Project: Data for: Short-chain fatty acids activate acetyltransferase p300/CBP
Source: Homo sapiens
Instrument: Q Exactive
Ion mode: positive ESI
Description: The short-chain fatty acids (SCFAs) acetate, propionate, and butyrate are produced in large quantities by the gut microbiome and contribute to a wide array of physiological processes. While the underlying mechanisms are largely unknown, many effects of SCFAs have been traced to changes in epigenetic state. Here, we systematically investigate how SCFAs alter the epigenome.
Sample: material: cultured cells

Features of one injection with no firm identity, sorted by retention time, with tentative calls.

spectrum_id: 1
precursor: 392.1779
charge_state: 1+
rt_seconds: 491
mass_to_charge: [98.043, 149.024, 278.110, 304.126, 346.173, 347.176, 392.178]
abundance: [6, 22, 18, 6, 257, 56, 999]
Losses from the precursor: CH2O2 to 346.173. By mass alone: 149.024 C8H5O3+. No confident formula. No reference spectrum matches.

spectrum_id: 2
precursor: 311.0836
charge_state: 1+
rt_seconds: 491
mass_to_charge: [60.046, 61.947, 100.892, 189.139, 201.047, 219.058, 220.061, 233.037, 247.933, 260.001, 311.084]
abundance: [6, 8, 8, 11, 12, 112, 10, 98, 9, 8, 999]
Losses from the precursor: C6H6 to 233.037. Tentative formulas, best first: C18H16O3P+ 0.35; C19H16ClO2+ 0.10. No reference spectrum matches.

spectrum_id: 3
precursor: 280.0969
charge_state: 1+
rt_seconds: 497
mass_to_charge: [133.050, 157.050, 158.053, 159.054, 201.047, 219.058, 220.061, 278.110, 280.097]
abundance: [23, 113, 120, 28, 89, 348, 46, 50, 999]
Ion formula probably C18H16OP+. What was isolated is the M+1 isotope of that ion.

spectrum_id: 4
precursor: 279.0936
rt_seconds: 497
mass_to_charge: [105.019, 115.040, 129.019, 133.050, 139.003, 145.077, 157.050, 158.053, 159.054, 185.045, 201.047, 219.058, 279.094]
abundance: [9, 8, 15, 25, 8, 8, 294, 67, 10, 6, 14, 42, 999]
Ion formula probably C18H16OP+.

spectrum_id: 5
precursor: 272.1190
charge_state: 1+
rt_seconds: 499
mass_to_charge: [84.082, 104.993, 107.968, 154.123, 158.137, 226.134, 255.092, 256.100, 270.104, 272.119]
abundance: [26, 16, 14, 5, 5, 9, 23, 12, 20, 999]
Ion formula probably C18H14N3+.

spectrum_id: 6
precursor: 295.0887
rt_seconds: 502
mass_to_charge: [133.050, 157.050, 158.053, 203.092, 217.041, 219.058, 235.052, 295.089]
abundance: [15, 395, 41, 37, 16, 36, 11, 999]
Ion formula probably C18H16O2P+. This scan alone may not settle the call.

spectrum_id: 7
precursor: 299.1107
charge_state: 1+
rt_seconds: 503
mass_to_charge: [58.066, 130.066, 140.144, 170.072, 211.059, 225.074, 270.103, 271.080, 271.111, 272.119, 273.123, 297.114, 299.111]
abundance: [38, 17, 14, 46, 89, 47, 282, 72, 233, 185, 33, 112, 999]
The ion is C12H20NaO7+.

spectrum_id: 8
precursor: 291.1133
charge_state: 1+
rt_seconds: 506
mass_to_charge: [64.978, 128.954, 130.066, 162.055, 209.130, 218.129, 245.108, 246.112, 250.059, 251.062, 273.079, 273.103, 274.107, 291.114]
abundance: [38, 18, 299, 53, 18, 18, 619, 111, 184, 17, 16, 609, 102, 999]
Likely formula C18H14N2O2 ([M+H]+, ion C18H15N2O2+).
Peak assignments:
291.114 = C18H15N2O2+ precursor
273.103 = C18H13N2O+ loss of H2O
245.108 = C17H13N2+ loss of CH2O2
162.055 = C9H8NO2+
130.066 = C9H8N+

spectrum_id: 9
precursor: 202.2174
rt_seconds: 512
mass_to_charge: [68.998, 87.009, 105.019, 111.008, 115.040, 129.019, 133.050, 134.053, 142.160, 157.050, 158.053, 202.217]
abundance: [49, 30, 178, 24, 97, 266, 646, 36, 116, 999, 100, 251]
Ion formula probably C12H28NO+. The call may need more than this one scan. Some main peaks are unassigned, so the spectrum may be mixed.

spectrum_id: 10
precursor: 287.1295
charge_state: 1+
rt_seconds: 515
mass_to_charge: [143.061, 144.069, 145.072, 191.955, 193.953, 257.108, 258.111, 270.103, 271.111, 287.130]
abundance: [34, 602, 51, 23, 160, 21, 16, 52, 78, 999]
Ion formula probably C18H15N4+.
Peak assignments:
287.130 = C18H15N4+ precursor
271.111 = C18H13N3+•
270.103 = C18H12N3+ loss of NH3
144.069 = C9H8N2+•
143.061 = C9H7N2+

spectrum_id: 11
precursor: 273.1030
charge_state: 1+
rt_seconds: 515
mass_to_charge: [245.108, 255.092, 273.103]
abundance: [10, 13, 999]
Likely formula C18H12N2O ([M+H]+, ion C18H13N2O+).
Ranked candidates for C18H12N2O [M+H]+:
0.24 5,7-dihydroindolo[2,3-b]carbazol-6-ol, Oc1c2[nH]c3ccccc3c2cc2c1[nH]c1ccccc12
0.22 11,12-dihydroindolo[2,3-a]carbazol-5-ol, Oc1cc2c3ccccc3[nH]c2c2[nH]c3ccccc3c12
0.14 O=C1C2=C3Nc4ccccc4C3C=CN2c2ccccc21
0.05 3-(quinolin-8-ylmethylidene)-1H-indol-2-one, O=C1Nc2ccccc2C1=Cc1cccc2cccnc12
0.35 none of these
Peak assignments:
273.103 = C18H13N2O+ precursor
255.092 = C18H11N2+ loss of H2O
245.108 = C17H13N2+ loss of CO

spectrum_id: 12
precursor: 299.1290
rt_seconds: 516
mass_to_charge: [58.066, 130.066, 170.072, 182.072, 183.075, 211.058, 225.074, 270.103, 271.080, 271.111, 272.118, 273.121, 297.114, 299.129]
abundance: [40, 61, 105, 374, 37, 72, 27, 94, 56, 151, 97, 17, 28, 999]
Losses from the precursor: HCN to 272.118. By mass alone: 170.072 C10H8N3+, 130.066 C9H8N+. Possible markers: 130.066 (indole methylene). Tentative formulas, best first: C11H19N6O2S+ 0.10. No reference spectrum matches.

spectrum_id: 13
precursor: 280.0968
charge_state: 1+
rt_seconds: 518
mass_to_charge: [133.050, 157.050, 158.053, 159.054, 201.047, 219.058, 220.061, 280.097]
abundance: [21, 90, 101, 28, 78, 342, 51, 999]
Ion formula probably C18H16OP+. What was isolated is the M+1 isotope of that ion.

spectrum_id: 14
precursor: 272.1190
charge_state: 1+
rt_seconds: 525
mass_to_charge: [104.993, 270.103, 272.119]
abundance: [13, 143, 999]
Ion formula probably C18H14N3+.

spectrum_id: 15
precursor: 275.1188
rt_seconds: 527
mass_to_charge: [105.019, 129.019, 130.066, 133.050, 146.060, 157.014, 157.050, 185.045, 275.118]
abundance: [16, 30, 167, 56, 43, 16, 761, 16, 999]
By mass alone: 130.066 C9H8N+. Possible markers: 130.066 (indole methylene). No confident formula. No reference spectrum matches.

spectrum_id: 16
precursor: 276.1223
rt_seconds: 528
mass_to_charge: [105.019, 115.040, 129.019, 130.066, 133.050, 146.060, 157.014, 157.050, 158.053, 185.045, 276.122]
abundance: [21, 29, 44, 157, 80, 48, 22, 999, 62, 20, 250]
Ion formula probably C13H19NNaO4+.
Peak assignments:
276.122 = C13H19NNaO4+ precursor
146.060 = C9H8NO+
133.050 = C5H9O4+
130.066 = C9H8N+
129.019 = C5H5O4+

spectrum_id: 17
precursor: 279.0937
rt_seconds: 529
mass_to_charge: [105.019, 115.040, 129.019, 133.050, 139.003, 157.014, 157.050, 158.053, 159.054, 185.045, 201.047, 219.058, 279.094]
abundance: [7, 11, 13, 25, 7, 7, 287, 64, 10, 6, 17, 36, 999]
Ion formula probably C18H16OP+.

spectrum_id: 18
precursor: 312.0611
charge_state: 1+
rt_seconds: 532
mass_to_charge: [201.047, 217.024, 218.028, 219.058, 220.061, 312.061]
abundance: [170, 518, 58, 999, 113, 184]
Ion formula probably C17H15NOPS+. Some main peaks are unassigned, so the spectrum may be mixed.

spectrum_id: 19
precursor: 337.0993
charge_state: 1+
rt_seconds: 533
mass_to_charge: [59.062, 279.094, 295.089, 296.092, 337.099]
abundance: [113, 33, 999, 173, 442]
Losses from the precursor: C2H2O to 295.089. Tentative formulas, best first: C20H18O3P+ 0.15. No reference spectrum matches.

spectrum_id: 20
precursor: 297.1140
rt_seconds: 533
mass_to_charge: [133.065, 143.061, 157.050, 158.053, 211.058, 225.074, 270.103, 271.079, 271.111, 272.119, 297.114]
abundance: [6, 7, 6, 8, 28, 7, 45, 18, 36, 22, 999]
Losses from the precursor: HCN to 270.103. By mass alone: 143.061 C9H7N2+. No confident formula. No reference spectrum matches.

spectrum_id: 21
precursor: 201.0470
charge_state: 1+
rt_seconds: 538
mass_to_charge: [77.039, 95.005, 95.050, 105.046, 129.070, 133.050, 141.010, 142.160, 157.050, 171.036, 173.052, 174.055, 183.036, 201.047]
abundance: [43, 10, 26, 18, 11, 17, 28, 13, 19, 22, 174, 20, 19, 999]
Likely formula C12H9OP ([M+H]+, ion C12H10OP+).
Ranked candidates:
0.07 Diphenylphosphinic acid, O=P(O)(c1ccccc1)c1ccccc1 as [M+H-H2O]+
0.05 O=C1C=CC(=Pc2ccccc2)C=C1 as [M+H]+ (in silico)
0.03 O=P1(c2ccccc2)c2ccccc21 as [M+H]+ (in silico)
0.03 O=c1cccccc1-c1ccccp1 as [M+H]+ (in silico)
0.82 none of these

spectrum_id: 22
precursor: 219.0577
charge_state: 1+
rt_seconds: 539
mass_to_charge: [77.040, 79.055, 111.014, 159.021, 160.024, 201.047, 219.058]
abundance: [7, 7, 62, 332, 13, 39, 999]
Ion formula probably C12H12O2P+.

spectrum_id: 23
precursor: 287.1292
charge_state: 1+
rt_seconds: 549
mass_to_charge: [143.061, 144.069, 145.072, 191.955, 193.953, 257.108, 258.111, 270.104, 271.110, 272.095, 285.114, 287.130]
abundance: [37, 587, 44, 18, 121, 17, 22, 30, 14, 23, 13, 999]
Ion formula probably C18H15N4+.
Peak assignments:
287.130 = C18H15N4+ precursor
270.104 = C18H12N3+ loss of NH3
144.069 = C9H8N2+•
143.061 = C9H7N2+

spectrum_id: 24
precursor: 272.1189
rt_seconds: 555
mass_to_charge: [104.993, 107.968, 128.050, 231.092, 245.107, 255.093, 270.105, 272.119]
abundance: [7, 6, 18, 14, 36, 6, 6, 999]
Ion formula probably C18H14N3+.

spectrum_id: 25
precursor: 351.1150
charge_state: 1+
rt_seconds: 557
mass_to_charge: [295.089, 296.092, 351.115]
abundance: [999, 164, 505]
Tentative formulas, best first: C21H20O3P+ 0.20. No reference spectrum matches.

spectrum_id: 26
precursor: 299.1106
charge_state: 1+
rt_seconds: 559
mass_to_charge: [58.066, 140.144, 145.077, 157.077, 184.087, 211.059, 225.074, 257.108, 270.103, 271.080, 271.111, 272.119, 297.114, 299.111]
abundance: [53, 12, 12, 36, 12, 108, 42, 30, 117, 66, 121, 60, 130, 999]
The ion is C12H20NaO7+.

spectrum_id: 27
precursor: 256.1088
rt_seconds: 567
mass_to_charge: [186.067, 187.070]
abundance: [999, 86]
Ion formula probably C14H14N3O2+.
Peak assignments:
186.067 = C10H8N3O+ loss of C4H6O

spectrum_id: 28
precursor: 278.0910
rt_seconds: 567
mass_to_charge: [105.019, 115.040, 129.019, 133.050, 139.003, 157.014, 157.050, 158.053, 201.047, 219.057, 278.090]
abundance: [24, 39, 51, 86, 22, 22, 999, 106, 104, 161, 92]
By mass alone: 133.050 C5H9O4+, 129.019 C5H5O4+. Tentative formulas, best first: C9H17N3O5P+ 0.28. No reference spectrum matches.

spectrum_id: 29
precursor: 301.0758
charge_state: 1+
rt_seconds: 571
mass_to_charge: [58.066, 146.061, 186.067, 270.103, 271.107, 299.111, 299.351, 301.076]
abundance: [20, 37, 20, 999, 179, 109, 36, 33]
Ion formula probably C18H15NaOP+. Another ion of the same compound would help confirm this.
